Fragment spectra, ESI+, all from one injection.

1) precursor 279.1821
abundant (30-100%)	180.1497 [C10H18N3+ (C4H5NO2 lost)] 208.1446 [C11H18N3O+ (C3H5NO lost)] 251.1869 [C13H23N4O+ (CO lost)] 279.1819 [C14H23N4O2+ (precursor)]
less abundant (10-30%)	120.0809 129.1023 166.0976 [C8H12N3O+]
low abundance (0-10%)	166.0867 [C9H12NO2+] 209.1482 252.1908
Annotation?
Ion formula probably C14H23N4O2+. This ion alone may not settle the call. Estimated probability 0.72. Eluted at 1.1 min.

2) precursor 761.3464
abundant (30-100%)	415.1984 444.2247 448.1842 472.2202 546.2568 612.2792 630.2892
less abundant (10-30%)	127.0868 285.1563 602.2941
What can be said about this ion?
Low-mass fragments fit 127.0868 C6H11N2O+. Eluted at 2.4 min.

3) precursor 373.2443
abundant (30-100%)	129.1024 132.0657 [C5H10NO3+] 171.1130 [C8H15N2O2+] 203.1393 [C9H19N2O3+] 284.1973 [C14H26N3O3+ (C3H7NO2 lost)]
less abundant (10-30%)	147.0765 [C5H11N2O3+] 147.1129 [C6H15N2O2+] 185.1651 [C10H21N2O+] 266.1866 [C14H24N3O2+] 373.2454 [C17H33N4O5+ (precursor)]
What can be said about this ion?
Likely formula C17H32N4O5 ([M+H]+, ion C17H33N4O5+). A better scan would help confirm this. Estimated probability 0.88. Eluted at 0.9 min.

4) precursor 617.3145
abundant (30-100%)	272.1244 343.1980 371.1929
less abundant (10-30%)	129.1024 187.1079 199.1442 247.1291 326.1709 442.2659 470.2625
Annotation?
Unknown. Eluted at 1.8 min.

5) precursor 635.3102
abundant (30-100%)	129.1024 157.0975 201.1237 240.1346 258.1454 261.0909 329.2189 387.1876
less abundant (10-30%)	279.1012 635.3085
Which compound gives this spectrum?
Low-mass fragments fit 157.0975 C7H13N2O2+. Eluted at 2.3 min.

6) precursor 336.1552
abundant (30-100%)	132.0657 [C5H10NO3+] 177.1025 [C10H13N2O+] 189.0872 [C7H13N2O4+]
less abundant (10-30%)	120.0809 126.0915 [C7H12NO+] 129.1024
low abundance (0-10%)	126.0551 [C6H8NO2+] 136.0758 [C8H10NO+] 295.0379 313.0485
Which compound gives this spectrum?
Likely formula C16H21N3O5 ([M+H]+, ion C16H22N3O5+). A better scan would help confirm this. Estimated probability 0.83. Eluted at 0.8 min.
Chance of each structure for C16H21N3O5 [M+H]+: NC(Cc1ccccc1)C(=O)NCC(=O)N1CC(O)CC1C(=O)O (in silico) 0.12 | NC(Cc1ccccc1)C(=O)N1CC(O)CC1C(=O)NCC(=O)O (in silico) 0.05 | none of these 0.83

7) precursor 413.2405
abundant (30-100%)	116.0708 [C5H10NO2+] 129.1024 157.0975 [C7H13N2O2+] 183.1495 [C10H19N2O+] 185.0923 [C8H13N2O3+] 187.1080 [C8H15N2O3+] 211.1444 [C11H19N2O2+] 229.1551 [C11H21N2O3+] 300.1559 [C13H22N3O5+] 369.2503 [C18H33N4O4+ (CO2 lost)]
What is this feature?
Ion formula probably C19H33N4O6+. This ion alone may not settle the call. Estimated probability 0.65. Eluted at 1.9 min.

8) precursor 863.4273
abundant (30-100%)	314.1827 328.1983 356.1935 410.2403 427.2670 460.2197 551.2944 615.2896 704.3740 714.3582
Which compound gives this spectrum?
No annotation. Eluted at 2.3 min.

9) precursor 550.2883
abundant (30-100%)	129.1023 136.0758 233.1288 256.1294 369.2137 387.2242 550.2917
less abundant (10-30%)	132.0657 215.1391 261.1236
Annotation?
Low-mass fragments fit 136.0758 C8H10NO+, 132.0657 C5H10NO3+. Eluted at 2.5 min.

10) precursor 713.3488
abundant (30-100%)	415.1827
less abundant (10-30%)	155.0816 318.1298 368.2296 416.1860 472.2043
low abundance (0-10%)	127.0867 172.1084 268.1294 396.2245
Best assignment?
Low-mass fragments fit 172.1084 C7H14N3O2+, 155.0816 C7H11N2O2+, 127.0867 C6H11N2O+. Eluted at 1.7 min.

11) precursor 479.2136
abundant (30-100%)	110.0714 [C5H8N3+] 129.1023 157.0974 [C7H13N2O2+] 185.0923 [C8H13N2O3+] 223.1556 [C11H19N4O+] 227.1029 [C10H15N2O4+] 229.1550 [C11H21N2O3+] 251.1506 [C12H19N4O2+] 277.1187 [C14H17N2O4+] 314.1349 [C13H20N3O6+]
What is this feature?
Likely formula C22H30N4O8 ([M+H]+, ion C22H31N4O8+). Estimated probability 0.75. Eluted at 2.1 min.

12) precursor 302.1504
abundant (30-100%)	188.0707 [C11H10NO2+] 205.0974 [C11H13N2O2+ (C5H7NO lost)] 302.1502 [C16H20N3O3+ (precursor)]
less abundant (10-30%)	130.0653 [C9H8N+]
low abundance (0-10%)	125.0711 [C6H9N2O+] 129.1023 156.1385 158.0967 [C11H12N+] 206.1009 256.1447 [C15H18N3O+ (CH2O2 lost)]
What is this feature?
Tentatively prolyltryptophan, O=C(O)C(Cc1c[nH]c2ccccc12)NC(=O)C1CCCN1 or a related isomer (C16H19N3O3, [M+H]+). Likely class: Carboxylic acids and derivatives. Estimated probability 0.67. Eluted at 1.9 min.
Chance of each structure for C16H19N3O3 [M+H]+: prolyltryptophan, O=C(O)C(Cc1c[nH]c2ccccc12)NC(=O)C1CCCN1 0.67 | none of these 0.33

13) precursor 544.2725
abundant (30-100%)	354.2141 [C16H28N5O4+] 382.2092 [C17H28N5O5+]
less abundant (10-30%)	127.0866 [C6H11N2O+] 129.1024 155.0817 [C7H11N2O2+] 212.1031 [C9H14N3O3+] 269.1249 [C11H17N4O4+] 338.1466 [C14H20N5O5+] 364.1986 [C17H26N5O4+] 544.2730 [C22H38N7O9+ (precursor)]
Identity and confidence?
Ion formula probably C22H38N7O9+. Estimated probability 0.75. Eluted at 0.9 min.

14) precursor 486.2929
abundant (30-100%)	129.1024 254.1503 [C12H20N3O3+] 325.2238 [C16H29N4O3+] 339.2396 [C17H31N4O3+] 373.2087 [C16H29N4O6+] 442.3032 [C21H40N5O5+ (CO2 lost)] 486.2939 [C22H40N5O7+ (precursor)]
less abundant (10-30%)	116.0707 [C5H10NO2+] 155.1181 [C8H15N2O+] 240.1346 [C11H18N3O3+]
Annotation?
Ion formula probably C22H40N5O7+. Estimated probability 0.87. Eluted at 2.1 min.

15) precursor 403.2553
abundant (30-100%)	116.0708 [C5H10NO2+] 120.0810 129.1024 143.1181 [C7H15N2O+] 171.1130 [C8H15N2O2+] 215.1395 [C10H19N2O3+] 233.1500 [C10H21N2O4+]
less abundant (10-30%)	110.0714 [C5H8N3+] 136.0759 [C8H10NO+] 244.1295 [C10H18N3O4+]
Identity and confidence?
Ion formula probably C18H35N4O6+. Estimated probability 0.81. Eluted at 2.0 min.

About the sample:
Organism or sample type: Bacillus sp. BC15
Acquired on: Q Exactive
Medium: R2A
Material: culture supernatant
Strain: Bacillus sp. BC15
Extract: methanol-water (1:1)
Method: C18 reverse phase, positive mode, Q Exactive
Study: Populus trees 153 microbial isolates
